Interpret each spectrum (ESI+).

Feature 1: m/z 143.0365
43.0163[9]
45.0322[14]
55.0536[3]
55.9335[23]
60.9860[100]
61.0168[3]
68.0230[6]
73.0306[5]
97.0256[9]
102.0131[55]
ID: Ion formula probably C6H8ClN2+. This scan alone may not settle the call. Much of the strong signal is not assigned to this ion. tR 4.4 min.

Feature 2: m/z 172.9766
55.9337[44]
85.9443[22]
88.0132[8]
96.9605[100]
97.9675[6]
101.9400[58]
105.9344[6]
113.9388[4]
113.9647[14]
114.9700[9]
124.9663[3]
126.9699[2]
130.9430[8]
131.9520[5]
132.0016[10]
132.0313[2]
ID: Likely inorganic or metal-containing ion. tR 4.4 min.

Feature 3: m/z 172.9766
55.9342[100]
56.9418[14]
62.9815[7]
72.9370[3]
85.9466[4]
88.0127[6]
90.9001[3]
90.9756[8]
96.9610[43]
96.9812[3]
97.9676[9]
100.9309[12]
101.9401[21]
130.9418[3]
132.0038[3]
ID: Likely inorganic or metal-containing ion. tR 4.5 min.

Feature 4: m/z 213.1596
41.0381[30] [C3H5+]
42.0324[13]
43.0370[10]
43.0532[11] [C3H7+]
46.0276[24] [CH4NO+]
57.0697[100] [C4H9+]
58.0730[4]
60.0435[5] [C2H6NO+]
69.0581[6]
69.0693[24] [C5H9+]
75.0239[7]
84.0803[38] [C5H10N+]
96.9229[3]
96.9591[4]
97.0641[27] [C6H9O+]
102.0914[66] [C5H12NO+]
111.0632[2]
112.0640[13]
117.1015[6] [C5H13N2O+ loss of C6H8O]
125.9800[2]
130.9418[5]
136.0063[4]
157.0945[3]
167.0592[10]
213.1607[46] [C11H21N2O2+ (precursor)]
ID: Ion C11H21N2O2+, likely [M+H]+ of C11H20N2O2; structure open. tR 4.4 min.

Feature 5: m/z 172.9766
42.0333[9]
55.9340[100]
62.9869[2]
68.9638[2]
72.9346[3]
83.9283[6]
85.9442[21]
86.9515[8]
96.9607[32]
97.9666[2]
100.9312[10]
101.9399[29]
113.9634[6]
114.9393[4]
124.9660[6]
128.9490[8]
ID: Likely inorganic or metal-containing ion. tR 4.4 min.

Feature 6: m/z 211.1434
41.0376[8] [C3H5+]
42.0339[2]
57.0696[96] [C4H9+]
70.0647[13] [C4H8N+]
82.0652[25] [C5H8N+]
85.0635[28]
86.0960[8] [C5H12N+]
110.0602[70] [C6H8NO+]
126.9703[6]
127.0865[44] [C6H11N2O+ loss of C5H8O]
136.0726[4]
137.0713[4] [C7H9N2O+ loss of C4H10O]
138.1286[8]
166.1216[7] [C10H16NO+ loss of CH3NO]
183.1487[6] [C10H19N2O+ loss of CO]
211.1440[100] [C11H19N2O2+ (precursor)]
ID: Ion C11H19N2O2+, likely [M+H]+ of C11H18N2O2; structure open. tR 4.4 min.

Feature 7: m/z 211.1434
41.0374[47] [C3H5+]
43.0539[7] [C3H7+]
57.0697[100] [C4H9+]
58.0726[3]
68.0491[3]
70.0649[38] [C4H8N+]
71.0683[3]
71.0840[2]
82.0644[30] [C5H8N+]
84.9576[3]
85.0643[8] [C5H9O+]
86.0958[18] [C5H12N+]
98.0608[2]
109.0766[3]
110.0599[62] [C6H8NO+]
114.0920[6] [C6H12NO+ loss of C5H7NO]
125.0689[6]
138.1266[3]
152.0959[4]
154.0738[8]
183.1491[5] [C10H19N2O+ loss of CO]
193.0964[2]
194.1159[4] [C11H16NO2+ loss of NH3]
ID: Ion C11H19N2O2+, likely [M+H]+ of C11H18N2O2; structure open. tR 4.4 min.

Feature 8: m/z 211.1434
40.0257[8]
41.0379[69] [C3H5+]
43.0170[9] [C2H3O+]
43.0536[24] [C3H7+]
44.0332[4]
44.0475[11]
55.0540[33] [C4H7+]
56.9642[5]
57.0695[49] [C4H9+]
65.0396[3]
67.0546[7] [C5H7+]
68.0495[9] [C4H6N+]
70.0648[100] [C4H8N+]
70.0877[4]
82.0665[16]
86.0956[4] [C5H12N+]
98.0613[14]
110.0576[5]
126.0417[5]
153.0665[6] [C7H9N2O2+ loss of C4H10]
154.0739[7]
169.0777[2]
ID: Ion C11H19N2O2+, likely [M+H]+ of C11H18N2O2; structure open. tR 4.4 min.

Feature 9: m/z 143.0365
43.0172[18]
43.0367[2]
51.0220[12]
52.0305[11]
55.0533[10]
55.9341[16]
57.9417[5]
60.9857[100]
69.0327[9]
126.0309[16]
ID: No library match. No formula scored well. Low-mass fragments fit 55.0533 C4H7+. tR 4.4 min.

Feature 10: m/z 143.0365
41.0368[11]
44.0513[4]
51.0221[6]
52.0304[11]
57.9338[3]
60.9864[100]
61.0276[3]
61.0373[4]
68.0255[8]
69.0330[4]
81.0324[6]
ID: Ion formula probably C6H8ClN2+. This scan alone may not settle the call. Much of the strong signal is not assigned to this ion. tR 4.4 min.

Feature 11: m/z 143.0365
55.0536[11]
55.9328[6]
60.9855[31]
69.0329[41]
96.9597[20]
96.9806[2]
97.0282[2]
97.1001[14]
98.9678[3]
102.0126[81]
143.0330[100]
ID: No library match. No formula scored well. Low-mass fragments fit 55.0536 C4H7+. tR 4.4 min.

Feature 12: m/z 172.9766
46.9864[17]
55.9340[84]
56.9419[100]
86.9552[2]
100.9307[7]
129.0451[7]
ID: Likely inorganic or metal-containing ion. tR 4.4 min.

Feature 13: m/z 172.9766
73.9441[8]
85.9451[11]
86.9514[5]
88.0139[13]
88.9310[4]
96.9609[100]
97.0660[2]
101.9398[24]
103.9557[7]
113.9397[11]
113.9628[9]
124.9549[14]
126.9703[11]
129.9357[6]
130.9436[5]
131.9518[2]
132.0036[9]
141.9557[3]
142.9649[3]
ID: Likely inorganic or metal-containing ion. tR 4.5 min.

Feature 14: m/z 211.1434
44.0491[4] [C2H6N+]
57.0693[33] [C4H9+]
58.0646[2] [C3H8N+]
70.0646[8] [C4H8N+]
82.0643[6] [C5H8N+]
85.0639[17] [C5H9O+]
86.0963[20] [C5H12N+]
86.9575[4]
100.0712[1]
109.0745[1]
110.0597[45] [C6H8NO+]
114.0901[2] [C6H12NO+ loss of C5H7NO]
127.0385[4]
127.0859[30] [C6H11N2O+ loss of C5H8O]
138.1263[1]
155.1534[2] [C9H19N2+ loss of C2O2]
166.1209[1]
167.1522[2]
170.0694[2]
183.1496[2] [C10H19N2O+ loss of CO]
184.1470[1]
211.1443[100] [C11H19N2O2+ (precursor)]
ID: Ion C11H19N2O2+, likely [M+H]+ of C11H18N2O2; structure open. tR 4.4 min.

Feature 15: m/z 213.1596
41.0378[45] [C3H5+]
42.0409[6]
42.0563[2]
43.0539[13] [C3H7+]
44.0488[7] [C2H6N+]
45.9038[4]
46.0275[12]
55.9334[8]
57.0580[14]
57.0699[100] [C4H9+]
58.0718[5]
60.0440[20] [C2H6NO+]
84.9579[13]
96.0768[4]
97.0402[8] [C4H5N2O+]
98.0470[18]
167.0583[8]
ID: Ion C11H21N2O2+, likely [M+H]+ of C11H20N2O2; structure open. tR 4.4 min.

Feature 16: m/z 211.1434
41.0382[45] [C3H5+]
42.0326[77]
44.9993[4]
53.9398[13]
55.0539[13] [C4H7+]
57.0697[50] [C4H9+]
65.0391[23] [C5H5+]
65.0551[3]
67.0181[7] [C4H3O+]
68.0488[29] [C4H6N+]
70.0643[32] [C4H8N+]
80.0491[8] [C5H6N+]
82.0648[100] [C5H8N+]
82.1120[5]
98.0601[22] [C5H8NO+]
110.0601[45] [C6H8NO+]
110.0821[5]
121.0750[6] [C7H9N2+ loss of C4H10O2]
135.0542[3]
140.8948[4]
153.0630[25]
153.0882[3]
ID: Ion C11H19N2O2+, likely [M+H]+ of C11H18N2O2; structure open. tR 4.5 min.

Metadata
Sample origin: Aspergillus section Flavi
Instrument: Agilent Quadrupole Time-of-Flight LC/MS
Preparation in this study: Three-point inoculation on CYA, 7 days at 25 C in the dark; plugs extracted with isopropanol:ethyl acetate (1:3) with 1% formic acid, sonicated, dried, redissolved in methanol; Agilent QTOF LC-MS/MS, positive ESI.
Run details: material: agar culture plugs; medium: Czapek yeast agar (CYA); extract: isopropanol:ethyl acetate (1:3) with 1% formic acid; time: 7 days
Study: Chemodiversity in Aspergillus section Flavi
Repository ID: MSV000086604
